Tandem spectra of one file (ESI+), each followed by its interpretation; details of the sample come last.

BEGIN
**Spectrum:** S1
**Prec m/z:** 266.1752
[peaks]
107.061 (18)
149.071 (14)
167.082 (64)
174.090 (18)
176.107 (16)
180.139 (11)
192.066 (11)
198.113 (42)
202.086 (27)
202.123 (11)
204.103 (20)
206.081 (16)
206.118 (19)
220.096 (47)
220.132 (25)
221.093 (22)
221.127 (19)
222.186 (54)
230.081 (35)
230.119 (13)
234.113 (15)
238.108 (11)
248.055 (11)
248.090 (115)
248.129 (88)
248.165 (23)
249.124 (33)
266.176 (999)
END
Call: Composition C15H24NO3+; not identified further. This scan alone may not settle the call. Retention 145 s.

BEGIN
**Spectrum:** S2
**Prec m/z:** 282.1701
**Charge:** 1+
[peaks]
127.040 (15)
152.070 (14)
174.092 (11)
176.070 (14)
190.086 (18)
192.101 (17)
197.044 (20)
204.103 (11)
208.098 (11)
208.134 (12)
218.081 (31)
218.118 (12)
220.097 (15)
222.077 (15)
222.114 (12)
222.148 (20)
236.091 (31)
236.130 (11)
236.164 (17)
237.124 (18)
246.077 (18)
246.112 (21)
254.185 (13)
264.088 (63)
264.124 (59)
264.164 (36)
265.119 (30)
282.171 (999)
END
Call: Composition C15H24NO4+; not identified further. This scan alone may not settle the call. Retention 137 s.

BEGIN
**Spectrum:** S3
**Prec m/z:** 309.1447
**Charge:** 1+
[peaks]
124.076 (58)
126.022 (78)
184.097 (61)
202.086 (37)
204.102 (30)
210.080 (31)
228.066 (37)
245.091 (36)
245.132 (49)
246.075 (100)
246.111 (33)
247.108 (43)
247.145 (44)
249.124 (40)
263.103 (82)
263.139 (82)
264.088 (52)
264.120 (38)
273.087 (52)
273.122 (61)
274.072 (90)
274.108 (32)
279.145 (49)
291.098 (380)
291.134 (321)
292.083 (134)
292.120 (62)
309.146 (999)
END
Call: Composition C15H21N2O5+; not identified further. (p = 0.99). Retention 136 s.
Peaks:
124.076 C7H10NO+
184.097 C9H14NO3+
202.086 C12H12NO2+
204.102 C12H14NO2+
228.066 C13H10NO3+ loss of C2H11NO2
247.108 C13H15N2O3+ loss of C2H6O2
247.145 C14H19N2O2+ loss of CH2O3
249.124 C13H17N2O3+ loss of C2H4O2
263.103 C13H15N2O4+ loss of C2H6O
263.139 C14H19N2O3+ loss of CH2O2
264.088 C13H14NO5+ loss of C2H7N
274.108 C15H16NO4+ loss of H2O + NH3
291.134 C15H19N2O4+ loss of H2O
292.120 C15H18NO5+ loss of NH3
309.146 C15H21N2O5+ precursor

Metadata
Source given for the study: environmental samples
Instrument: Q Exactive
Preparation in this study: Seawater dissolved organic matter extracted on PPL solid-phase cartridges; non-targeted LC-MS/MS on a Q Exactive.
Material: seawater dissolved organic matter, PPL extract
Extract: PPL solid-phase extraction
Setting: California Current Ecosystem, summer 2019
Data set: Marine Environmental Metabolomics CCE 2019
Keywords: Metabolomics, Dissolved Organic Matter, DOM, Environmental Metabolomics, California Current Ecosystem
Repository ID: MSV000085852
